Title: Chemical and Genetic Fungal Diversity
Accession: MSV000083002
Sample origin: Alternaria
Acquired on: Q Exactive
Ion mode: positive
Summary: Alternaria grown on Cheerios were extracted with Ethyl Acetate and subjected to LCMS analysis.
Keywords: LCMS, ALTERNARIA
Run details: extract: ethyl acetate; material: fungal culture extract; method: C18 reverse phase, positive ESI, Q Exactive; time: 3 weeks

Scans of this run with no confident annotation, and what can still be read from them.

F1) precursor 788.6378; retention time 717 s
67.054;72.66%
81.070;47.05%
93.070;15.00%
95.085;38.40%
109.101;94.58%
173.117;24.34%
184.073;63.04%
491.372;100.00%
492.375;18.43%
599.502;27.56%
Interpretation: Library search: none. No formula scored well. Low-mass fragments fit 173.117 C9H17O3+, 109.101 C8H13+, 95.085 C7H11+, 93.070 C7H9+, 81.070 C6H9+, 67.054 C5H7+.

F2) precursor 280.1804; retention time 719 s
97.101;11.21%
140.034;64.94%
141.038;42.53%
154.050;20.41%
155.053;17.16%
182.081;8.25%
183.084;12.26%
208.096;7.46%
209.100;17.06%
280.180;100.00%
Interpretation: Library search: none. No formula scored well. Low-mass fragments fit 97.101 C7H13+.

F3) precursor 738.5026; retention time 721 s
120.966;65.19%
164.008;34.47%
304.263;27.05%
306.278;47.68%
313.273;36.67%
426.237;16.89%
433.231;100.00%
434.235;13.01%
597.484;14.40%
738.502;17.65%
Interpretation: C39H74NNaO8P+; most likely C39H74NO8P as [M+Na]+. No structure assigned.
Peak assignments: 164.008 = C2H8NNaO4P+ | 304.263 = C20H34NO+ | 306.278 = C20H36NO+ | 313.273 = C19H37O3+ | 426.237 = C20H38NNaO5P+ | 433.231 = C19H39NaO7P+ | 597.484 = C37H66NaO4+ loss of C2H8NO4P | 738.502 = C39H74NNaO8P+ (precursor)
Structure candidates for C39H74NO8P [M+Na]+, most likely first: LNAPE 16:0/N-18:2, CCCCCC=CCC=CCCCCCCCC(=O)NCCOP(=O)(O)OCC(O)COC(=O)CCCCCCCCCCCCCCC 0.29 | other 0.71

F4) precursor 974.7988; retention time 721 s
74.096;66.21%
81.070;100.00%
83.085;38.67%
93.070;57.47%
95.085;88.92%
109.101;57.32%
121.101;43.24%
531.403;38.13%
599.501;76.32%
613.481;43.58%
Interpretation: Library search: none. No formula scored well. Low-mass fragments fit 109.101 C8H13+, 95.085 C7H11+, 93.070 C7H9+, 83.085 C6H11+, 81.070 C6H9+, 74.096 C4H12N+.

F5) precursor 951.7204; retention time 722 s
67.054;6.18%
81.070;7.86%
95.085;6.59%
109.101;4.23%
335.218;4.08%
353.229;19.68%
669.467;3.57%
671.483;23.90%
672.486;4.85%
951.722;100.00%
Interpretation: Ion formula probably C57H100NaO9+.
Peak assignments: 67.054 = C5H7+ | 81.070 = C6H9+ | 95.085 = C7H11+ | 109.101 = C8H13+ | 335.218 = C18H32NaO4+ | 353.229 = C18H34NaO5+ | 669.467 = C39H66NaO7+ | 671.483 = C39H68NaO7+ | 951.722 = C57H100NaO9+ (precursor)

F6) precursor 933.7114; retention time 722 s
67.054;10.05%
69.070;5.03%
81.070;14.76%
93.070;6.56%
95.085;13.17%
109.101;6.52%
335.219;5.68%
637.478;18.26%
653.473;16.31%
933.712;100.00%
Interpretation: Ion formula probably C57H98NaO8+.
Peak assignments: 67.054 = C5H7+ | 69.070 = C5H9+ | 81.070 = C6H9+ | 93.070 = C7H9+ | 95.085 = C7H11+ | 109.101 = C8H13+ | 335.219 = C18H32NaO4+ | 637.478 = C39H66NaO5+ | 653.473 = C39H66NaO6+ | 933.712 = C57H98NaO8+ (precursor)

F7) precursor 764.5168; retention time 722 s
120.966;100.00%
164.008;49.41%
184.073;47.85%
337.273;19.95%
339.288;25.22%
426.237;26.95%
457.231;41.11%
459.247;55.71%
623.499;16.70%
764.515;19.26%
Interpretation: Ion formula probably C41H76NNaO8P+.
Peak assignments: 164.008 = C2H8NNaO4P+ | 337.273 = C21H37O3+ | 339.288 = C21H39O3+ | 426.237 = C20H38NNaO5P+ | 457.231 = C21H39NaO7P+ | 459.247 = C21H41NaO7P+ | 623.499 = C39H68NaO4+ loss of C2H8NO4P | 764.515 = C41H76NNaO8P+ (precursor)

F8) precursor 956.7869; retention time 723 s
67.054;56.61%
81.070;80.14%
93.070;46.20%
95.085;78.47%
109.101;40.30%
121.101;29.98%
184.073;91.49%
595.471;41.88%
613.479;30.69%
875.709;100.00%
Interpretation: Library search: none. No formula scored well. Low-mass fragments fit 109.101 C8H13+, 95.085 C7H11+, 93.070 C7H9+, 81.070 C6H9+, 67.054 C5H7+.
